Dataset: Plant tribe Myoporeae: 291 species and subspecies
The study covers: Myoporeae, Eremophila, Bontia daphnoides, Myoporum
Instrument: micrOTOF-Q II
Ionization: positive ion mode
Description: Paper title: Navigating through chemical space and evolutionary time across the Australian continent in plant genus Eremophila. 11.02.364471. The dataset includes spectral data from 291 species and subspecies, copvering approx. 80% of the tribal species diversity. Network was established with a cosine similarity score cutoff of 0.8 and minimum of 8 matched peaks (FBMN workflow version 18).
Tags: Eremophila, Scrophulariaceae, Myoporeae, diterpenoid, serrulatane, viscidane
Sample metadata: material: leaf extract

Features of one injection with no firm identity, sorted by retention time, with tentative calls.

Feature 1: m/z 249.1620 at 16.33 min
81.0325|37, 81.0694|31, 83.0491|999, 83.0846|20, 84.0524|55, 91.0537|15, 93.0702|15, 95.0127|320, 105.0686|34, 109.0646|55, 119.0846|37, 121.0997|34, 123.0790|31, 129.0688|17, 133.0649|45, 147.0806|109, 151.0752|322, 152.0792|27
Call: Tentative formulas, best first: C14H21N2O2+, score 0.30. By mass alone: 95.0127 C5H3O2+.

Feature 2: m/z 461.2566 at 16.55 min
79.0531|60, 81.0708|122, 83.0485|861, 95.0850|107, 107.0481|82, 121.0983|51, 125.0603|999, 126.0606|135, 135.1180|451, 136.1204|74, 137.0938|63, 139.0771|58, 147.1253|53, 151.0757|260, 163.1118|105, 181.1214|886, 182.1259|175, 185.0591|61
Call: By mass alone: 135.1180 C10H15+, 81.0708 C6H9+.

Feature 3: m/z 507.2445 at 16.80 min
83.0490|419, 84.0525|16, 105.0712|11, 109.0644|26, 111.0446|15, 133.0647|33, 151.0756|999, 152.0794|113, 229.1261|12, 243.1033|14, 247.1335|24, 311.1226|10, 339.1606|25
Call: Unassigned.

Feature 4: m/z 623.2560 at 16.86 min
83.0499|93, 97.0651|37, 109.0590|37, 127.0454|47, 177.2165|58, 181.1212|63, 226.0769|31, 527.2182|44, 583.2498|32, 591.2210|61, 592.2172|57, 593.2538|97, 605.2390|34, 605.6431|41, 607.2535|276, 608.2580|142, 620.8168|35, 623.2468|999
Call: Neutral losses: H2O to 605.2390, CH4O to 591.2210.

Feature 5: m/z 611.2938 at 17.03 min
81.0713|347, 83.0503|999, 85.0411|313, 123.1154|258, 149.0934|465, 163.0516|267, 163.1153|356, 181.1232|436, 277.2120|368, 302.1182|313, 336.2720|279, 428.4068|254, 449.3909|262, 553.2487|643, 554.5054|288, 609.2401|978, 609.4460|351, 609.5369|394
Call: By mass alone: 83.0503 C5H7O+, 81.0713 C6H9+.

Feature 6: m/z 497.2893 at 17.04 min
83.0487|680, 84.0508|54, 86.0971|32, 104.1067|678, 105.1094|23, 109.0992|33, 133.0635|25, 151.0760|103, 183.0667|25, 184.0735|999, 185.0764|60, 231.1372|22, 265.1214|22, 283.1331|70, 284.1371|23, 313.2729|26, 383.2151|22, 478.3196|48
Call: Tentative formulas, best first: C25H41N2O8+, score 0.13. By mass alone: 104.1067 C5H14NO+. Possible markers: 104.1067 (choline).

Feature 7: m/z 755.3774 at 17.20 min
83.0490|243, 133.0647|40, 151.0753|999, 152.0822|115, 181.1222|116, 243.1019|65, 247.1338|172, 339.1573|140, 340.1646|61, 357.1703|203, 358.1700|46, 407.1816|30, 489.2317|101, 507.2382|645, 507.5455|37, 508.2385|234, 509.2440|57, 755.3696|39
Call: Tentative formulas, best first: C34H59O18+, score 0.16.

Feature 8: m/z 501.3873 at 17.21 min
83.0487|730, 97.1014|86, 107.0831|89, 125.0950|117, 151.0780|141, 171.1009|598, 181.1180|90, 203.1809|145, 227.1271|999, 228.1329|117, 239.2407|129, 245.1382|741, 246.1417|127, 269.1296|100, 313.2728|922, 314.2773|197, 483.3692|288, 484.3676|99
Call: By mass alone: 97.1014 C7H13+.

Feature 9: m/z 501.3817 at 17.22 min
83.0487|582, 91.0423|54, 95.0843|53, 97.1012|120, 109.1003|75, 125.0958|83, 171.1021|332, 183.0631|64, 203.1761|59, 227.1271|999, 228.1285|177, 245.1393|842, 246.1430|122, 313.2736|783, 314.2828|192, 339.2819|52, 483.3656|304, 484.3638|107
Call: Best ion formula, uncertain: C28H53O7+.

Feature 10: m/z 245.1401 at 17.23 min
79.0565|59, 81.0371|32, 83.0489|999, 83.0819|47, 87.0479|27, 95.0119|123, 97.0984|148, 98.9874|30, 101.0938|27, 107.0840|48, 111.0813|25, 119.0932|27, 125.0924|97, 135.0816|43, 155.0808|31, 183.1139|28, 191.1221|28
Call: Best ion formula, uncertain: C12H21O5+. Estimated probability 0.56.

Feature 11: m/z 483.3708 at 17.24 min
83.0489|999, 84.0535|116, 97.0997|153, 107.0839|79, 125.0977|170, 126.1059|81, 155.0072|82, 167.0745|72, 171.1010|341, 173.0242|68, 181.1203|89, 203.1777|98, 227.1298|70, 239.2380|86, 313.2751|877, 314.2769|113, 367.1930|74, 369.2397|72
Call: Best ion formula, uncertain: C28H51O6+.

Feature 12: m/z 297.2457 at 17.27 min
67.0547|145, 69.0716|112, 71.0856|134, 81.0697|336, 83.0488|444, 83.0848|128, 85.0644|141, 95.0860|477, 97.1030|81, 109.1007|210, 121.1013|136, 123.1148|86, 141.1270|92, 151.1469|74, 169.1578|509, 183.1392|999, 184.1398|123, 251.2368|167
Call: Best ion formula, uncertain: C18H33O3+. Estimated probability 0.90.

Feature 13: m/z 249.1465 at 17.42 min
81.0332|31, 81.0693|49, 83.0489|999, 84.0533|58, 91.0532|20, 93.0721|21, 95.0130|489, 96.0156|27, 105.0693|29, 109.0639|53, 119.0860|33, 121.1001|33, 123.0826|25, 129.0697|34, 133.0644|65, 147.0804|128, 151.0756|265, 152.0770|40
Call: Tentative formulas, best first: C10H21N2O5+, score 0.19. By mass alone: 95.0130 C5H3O2+.

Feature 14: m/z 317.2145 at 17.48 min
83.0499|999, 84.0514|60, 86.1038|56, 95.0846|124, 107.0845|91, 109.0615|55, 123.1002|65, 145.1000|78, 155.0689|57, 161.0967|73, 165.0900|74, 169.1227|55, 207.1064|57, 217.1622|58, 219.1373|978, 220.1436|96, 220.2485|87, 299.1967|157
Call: Best ion formula, uncertain: C20H29O3+. Estimated probability 0.79.

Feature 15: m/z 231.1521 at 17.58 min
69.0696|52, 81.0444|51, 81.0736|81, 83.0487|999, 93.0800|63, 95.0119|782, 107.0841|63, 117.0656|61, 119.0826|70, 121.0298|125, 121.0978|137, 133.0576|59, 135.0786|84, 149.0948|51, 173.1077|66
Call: Tentative formulas, best first: C12H24O2P+, score 0.11. By mass alone: 69.0696 C5H9+.

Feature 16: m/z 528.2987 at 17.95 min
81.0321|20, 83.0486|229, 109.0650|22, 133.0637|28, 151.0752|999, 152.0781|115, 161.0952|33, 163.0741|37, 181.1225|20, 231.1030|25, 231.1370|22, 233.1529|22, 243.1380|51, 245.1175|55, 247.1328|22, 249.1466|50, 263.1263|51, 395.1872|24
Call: Tentative formulas, best first: C30H42NO7+, score 0.38.

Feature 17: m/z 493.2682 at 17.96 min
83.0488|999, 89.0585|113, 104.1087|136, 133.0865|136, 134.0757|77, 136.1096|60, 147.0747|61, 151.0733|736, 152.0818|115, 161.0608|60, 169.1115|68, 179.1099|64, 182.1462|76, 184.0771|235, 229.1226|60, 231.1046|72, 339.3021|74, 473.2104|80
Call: By mass alone: 147.0747 C5H11N2O3+, 89.0585 C4H9O2+.

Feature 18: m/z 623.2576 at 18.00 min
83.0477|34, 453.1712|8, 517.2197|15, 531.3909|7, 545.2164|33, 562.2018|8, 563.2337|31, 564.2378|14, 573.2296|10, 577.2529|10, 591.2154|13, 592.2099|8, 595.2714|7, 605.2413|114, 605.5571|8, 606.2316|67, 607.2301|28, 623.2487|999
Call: Tentative formulas, best first: C28H39N4O12+, score 0.22; C31H40N2NaO10+, score 0.10. Neutral losses: H2O to 605.2413, C2H4O2 to 563.2337.

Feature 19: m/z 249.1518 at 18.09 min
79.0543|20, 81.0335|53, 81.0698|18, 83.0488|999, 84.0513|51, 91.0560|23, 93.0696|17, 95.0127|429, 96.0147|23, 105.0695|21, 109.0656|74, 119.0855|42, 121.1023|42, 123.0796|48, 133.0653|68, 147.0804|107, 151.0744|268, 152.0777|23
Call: Ion C15H21O3+, likely [M+H]+ of C15H20O3; structure open. Estimated probability 0.86.
Chance of each structure for C15H20O3 [M+H]+: Dehydrongaione, CC(C)=CC(=O)CC1(C)CCC(c2ccoc2)O1 15%; 1-(furan-3-yl)-4,8-dimethylnon-7-ene-1,6-dione, CC(C)=CC(=O)CC(C)CCC(=O)c1ccoc1 15%; CC(C)=CC(=O)C1C(C)CCC1(O)c1ccoc1 5%; other 65%

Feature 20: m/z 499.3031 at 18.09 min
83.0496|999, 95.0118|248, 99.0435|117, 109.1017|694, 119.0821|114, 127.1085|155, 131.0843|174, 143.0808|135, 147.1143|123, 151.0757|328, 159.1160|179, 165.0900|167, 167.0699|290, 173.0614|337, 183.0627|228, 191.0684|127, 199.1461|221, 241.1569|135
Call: By mass alone: 109.1017 C8H13+.

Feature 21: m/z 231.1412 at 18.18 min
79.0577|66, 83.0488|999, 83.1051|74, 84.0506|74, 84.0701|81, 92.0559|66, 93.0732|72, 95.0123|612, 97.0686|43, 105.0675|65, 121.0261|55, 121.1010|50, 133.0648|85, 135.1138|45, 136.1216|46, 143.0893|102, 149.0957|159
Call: Tentative formulas, best first: C15H19O2+, score 0.16.

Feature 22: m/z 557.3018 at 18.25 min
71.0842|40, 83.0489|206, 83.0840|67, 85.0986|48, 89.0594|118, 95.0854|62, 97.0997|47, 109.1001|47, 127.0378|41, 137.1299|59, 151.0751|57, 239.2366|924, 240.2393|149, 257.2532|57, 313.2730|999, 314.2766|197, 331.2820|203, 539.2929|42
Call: A weak lead: SQMG 16:0, C25H48O11S, [M+H]+. Estimated probability 0.63.

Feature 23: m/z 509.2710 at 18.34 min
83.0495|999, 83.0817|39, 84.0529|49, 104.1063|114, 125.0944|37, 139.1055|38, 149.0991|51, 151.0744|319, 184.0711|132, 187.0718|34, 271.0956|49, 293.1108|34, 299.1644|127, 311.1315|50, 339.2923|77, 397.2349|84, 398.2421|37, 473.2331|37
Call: Tentative formulas, best first: C26H41N2O6S+, score 0.13. By mass alone: 104.1063 C5H14NO+.

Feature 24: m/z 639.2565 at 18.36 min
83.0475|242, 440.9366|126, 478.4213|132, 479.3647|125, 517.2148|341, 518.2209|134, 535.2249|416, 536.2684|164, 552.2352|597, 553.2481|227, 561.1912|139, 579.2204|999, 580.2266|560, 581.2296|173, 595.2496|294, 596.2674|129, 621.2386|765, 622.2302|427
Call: Tentative formulas, best first: C31H40N2NaO11+, score 0.11. Neutral losses: H2O to 621.2386, C3H2O3 to 553.2481.

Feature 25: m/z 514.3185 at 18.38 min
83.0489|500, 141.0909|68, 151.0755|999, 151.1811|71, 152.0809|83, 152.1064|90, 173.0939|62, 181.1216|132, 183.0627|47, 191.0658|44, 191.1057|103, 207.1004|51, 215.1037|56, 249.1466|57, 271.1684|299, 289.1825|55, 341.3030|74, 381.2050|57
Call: Ion C30H44NO6+, likely [2M+NH4]+ of C15H20O3; structure open. This ion alone may not settle the call. Estimated probability 0.79.
